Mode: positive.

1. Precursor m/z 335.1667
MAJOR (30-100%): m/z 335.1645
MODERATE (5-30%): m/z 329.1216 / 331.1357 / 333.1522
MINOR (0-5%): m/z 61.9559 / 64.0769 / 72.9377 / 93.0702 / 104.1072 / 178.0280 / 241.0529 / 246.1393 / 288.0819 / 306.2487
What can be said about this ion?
By mass alone: 104.1072 C5H14NO+, 93.0702 C7H9+. Retention time: 6.1 min.

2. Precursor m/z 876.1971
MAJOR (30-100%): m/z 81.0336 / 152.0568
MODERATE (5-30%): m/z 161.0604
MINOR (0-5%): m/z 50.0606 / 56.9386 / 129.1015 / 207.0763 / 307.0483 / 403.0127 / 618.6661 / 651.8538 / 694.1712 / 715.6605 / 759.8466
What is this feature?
Ion C30H40N9O18P2+, likely [M+H]+ of C30H39N9O18P2; structure open. Estimated probability 0.82. Retention time: 1.0 min.
Assigned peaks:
- m/z 81.0336 C5H5O+
- m/z 152.0568 C5H6N5O+
Ranked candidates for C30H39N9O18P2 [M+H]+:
- Cc1cn(C2CC(OP(=O)(O)OCC3OC(n4cc(C)c(=O)[nH]c4=O)CC3OP(=O)(O)OCC3OC(n4cnc5c(=O)[nH]c(N)nc54)CC3O)C(CO)O2)c(=O)[nH]c1=O 0.16
- Cc1cn(C2CC(O)C(COP(=O)(O)OC3CC(n4cnc5c(=O)[nH]c(N)nc54)OC3COP(=O)(O)OC3CC(n4cc(C)c(=O)[nH]c4=O)OC3CO)O2)c(=O)[nH]c1=O 0.12
- Cc1cn(C2CC(O)C(COP(=O)(O)OC3CC(n4cc(C)c(=O)[nH]c4=O)OC3COP(=O)(O)OC3CC(n4cnc5c(=O)[nH]c(N)nc54)OC3CO)O2)c(=O)[nH]c1=O (in silico) 0.03
- not listed 0.69

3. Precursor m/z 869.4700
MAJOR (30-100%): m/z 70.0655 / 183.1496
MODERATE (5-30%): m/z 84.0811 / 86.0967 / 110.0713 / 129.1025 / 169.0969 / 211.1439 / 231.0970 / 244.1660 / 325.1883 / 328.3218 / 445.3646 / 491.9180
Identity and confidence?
Ion C38H65N10O13+, likely [M+H]+ of C38H64N10O13; structure open. Estimated probability 0.89. Retention time: 2.1 min.
Assigned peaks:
- m/z 70.0655 C4H8N+
- m/z 84.0811 C5H10N+
- m/z 86.0967 C5H12N+
- m/z 110.0713 C5H8N3+
- m/z 169.0969 C8H13N2O2+
- m/z 183.1496 C10H19N2O+
- m/z 211.1439 C11H19N2O2+
- m/z 244.1660 C11H22N3O3+
- m/z 328.3218 C20H42NO2+
Ranked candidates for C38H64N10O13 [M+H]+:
- CC(C)CC(NC(=O)C1CCCN1C(=O)C(C)NC(=O)C(CCC(=O)O)NC(=O)C(N)C(C)O)C(=O)NC(CC(N)=O)C(=O)N1CCCC1C(=O)NC(CCCCN)C(=O)O 0.17
- CCC(C)C(NC(=O)C1CCCN1C(=O)C(C)NC(=O)C(CCC(=O)O)NC(=O)C(N)C(C)O)C(=O)NC(CC(N)=O)C(=O)N1CCCC1C(=O)NC(CCCCN)C(=O)O (in silico) 0.03
- not listed 0.80

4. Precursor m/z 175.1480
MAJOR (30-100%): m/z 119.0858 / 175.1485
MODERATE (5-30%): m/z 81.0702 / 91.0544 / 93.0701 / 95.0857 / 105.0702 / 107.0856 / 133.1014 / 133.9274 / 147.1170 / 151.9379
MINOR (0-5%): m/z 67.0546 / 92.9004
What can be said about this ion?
Losses from the precursor: C2H4 to 147.1170, C3H6 to 133.1014, C4H8 to 119.0858, C5H8 to 107.0856. By mass alone: 147.1170 C11H15+, 133.1014 C10H13+, 119.0858 C9H11+, 107.0856 C8H11+, 105.0702 C8H9+, 95.0857 C7H11+, 93.0701 C7H9+, 91.0544 C7H7+, 81.0702 C6H9+, 67.0546 C5H7+. Often a marker: 91.0544 (benzyl or tropylium); isomers are possible. Retention time: 5.7 min.

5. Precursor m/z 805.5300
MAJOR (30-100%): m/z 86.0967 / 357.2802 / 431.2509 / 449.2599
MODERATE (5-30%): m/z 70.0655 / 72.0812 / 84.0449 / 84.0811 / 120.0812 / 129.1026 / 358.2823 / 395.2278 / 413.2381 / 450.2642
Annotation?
By mass alone: 120.0812 C8H10N+, 86.0967 C5H12N+, 84.0811 C5H10N+, 84.0449 C4H6NO+, 72.0812 C4H10N+, 70.0655 C4H8N+. Often a marker: 120.0812 (phenylalanine immonium), 86.0967 (leucine or isoleucine immonium), 84.0811 (lysine or pipecolate immonium); isomers are possible. Retention time: 5.7 min.

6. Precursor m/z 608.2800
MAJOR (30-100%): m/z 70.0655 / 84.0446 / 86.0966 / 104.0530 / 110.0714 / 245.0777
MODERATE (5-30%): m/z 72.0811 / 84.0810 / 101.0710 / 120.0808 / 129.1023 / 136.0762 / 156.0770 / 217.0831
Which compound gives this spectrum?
Ion C25H43KN7O8+, likely [M+K]+ of C25H43N7O8; structure open. Another ion of the same compound would help confirm this. Estimated probability 0.80. Retention time: 2.2 min.
Assigned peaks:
- m/z 70.0655 C4H8N+
- m/z 72.0811 C4H10N+
- m/z 84.0446 C4H6NO+
- m/z 84.0810 C5H10N+
- m/z 86.0966 C5H12N+
- m/z 101.0710 C4H9N2O+
- m/z 110.0714 C5H8N3+
- m/z 120.0808 C8H10N+
- m/z 136.0762 C8H10NO+
- m/z 156.0770 C6H10N3O2+

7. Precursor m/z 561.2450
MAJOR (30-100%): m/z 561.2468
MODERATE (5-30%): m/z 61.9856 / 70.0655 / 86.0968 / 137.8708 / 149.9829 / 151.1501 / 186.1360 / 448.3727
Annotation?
Formula candidates: C28H37N2O10+ (score 0.10, explains 59%). By mass alone: 86.0968 C5H12N+, 70.0655 C4H8N+. Often a marker: 86.0968 (leucine or isoleucine immonium), 70.0655 (proline immonium); isomers are possible. Retention time: 4.5 min.

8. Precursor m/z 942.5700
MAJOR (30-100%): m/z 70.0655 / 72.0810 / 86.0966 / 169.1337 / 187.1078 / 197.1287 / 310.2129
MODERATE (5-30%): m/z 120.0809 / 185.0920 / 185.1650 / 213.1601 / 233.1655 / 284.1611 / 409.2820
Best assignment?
By mass alone: 169.1337 C9H17N2O+, 120.0809 C8H10N+, 86.0966 C5H12N+, 72.0810 C4H10N+, 70.0655 C4H8N+. Often a marker: 120.0809 (phenylalanine immonium), 86.0966 (leucine or isoleucine immonium), 70.0655 (proline immonium); isomers are possible. Retention time: 3.7 min.

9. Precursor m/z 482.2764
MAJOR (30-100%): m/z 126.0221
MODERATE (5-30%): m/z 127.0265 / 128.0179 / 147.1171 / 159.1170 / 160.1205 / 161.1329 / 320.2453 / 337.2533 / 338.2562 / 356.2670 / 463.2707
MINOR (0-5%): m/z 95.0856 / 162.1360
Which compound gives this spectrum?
By mass alone: 161.1329 C12H17+, 159.1170 C12H15+, 147.1171 C11H15+. Retention time: 3.7 min.

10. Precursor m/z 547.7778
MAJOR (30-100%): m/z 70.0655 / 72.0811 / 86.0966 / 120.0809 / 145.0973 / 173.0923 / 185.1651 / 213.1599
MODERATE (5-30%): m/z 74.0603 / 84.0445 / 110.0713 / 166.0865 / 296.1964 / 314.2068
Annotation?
By mass alone: 173.0923 C7H13N2O3+, 145.0973 C6H13N2O2+, 120.0809 C8H10N+, 110.0713 C5H8N3+, 86.0966 C5H12N+, 84.0445 C4H6NO+, 74.0603 C3H8NO+, 72.0811 C4H10N+, 70.0655 C4H8N+. Often a marker: 120.0809 (phenylalanine immonium), 110.0713 (histidine immonium), 86.0966 (leucine or isoleucine immonium); isomers are possible. Retention time: 3.1 min.

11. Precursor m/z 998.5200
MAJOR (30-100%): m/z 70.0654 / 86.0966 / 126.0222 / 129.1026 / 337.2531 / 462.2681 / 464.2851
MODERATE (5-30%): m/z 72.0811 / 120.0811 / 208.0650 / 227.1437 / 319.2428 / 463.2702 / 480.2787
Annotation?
By mass alone: 120.0811 C8H10N+, 86.0966 C5H12N+, 72.0811 C4H10N+, 70.0654 C4H8N+. Often a marker: 120.0811 (phenylalanine immonium), 86.0966 (leucine or isoleucine immonium), 70.0654 (proline immonium); isomers are possible. Retention time: 4.3 min.

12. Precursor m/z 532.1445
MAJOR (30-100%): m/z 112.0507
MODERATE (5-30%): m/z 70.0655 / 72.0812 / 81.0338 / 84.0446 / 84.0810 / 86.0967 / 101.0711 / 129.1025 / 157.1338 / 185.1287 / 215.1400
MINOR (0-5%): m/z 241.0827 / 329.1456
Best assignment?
By mass alone: 157.1338 C8H17N2O+, 112.0507 C4H6N3O+, 101.0711 C4H9N2O+, 86.0967 C5H12N+, 84.0810 C5H10N+, 84.0446 C4H6NO+, 81.0338 C5H5O+, 72.0812 C4H10N+, 70.0655 C4H8N+. Often a marker: 86.0967 (leucine or isoleucine immonium), 84.0810 (lysine or pipecolate immonium); isomers are possible. Retention time: 0.6 min.

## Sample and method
Source: Mus musculus
Instrument: Q Exactive
Sample: extract: methanol-water (1:1); material: ileum; method: reverse phase C18, positive ESI, Q Exactive
Title: ABX 3D Mouse Plates 1-16
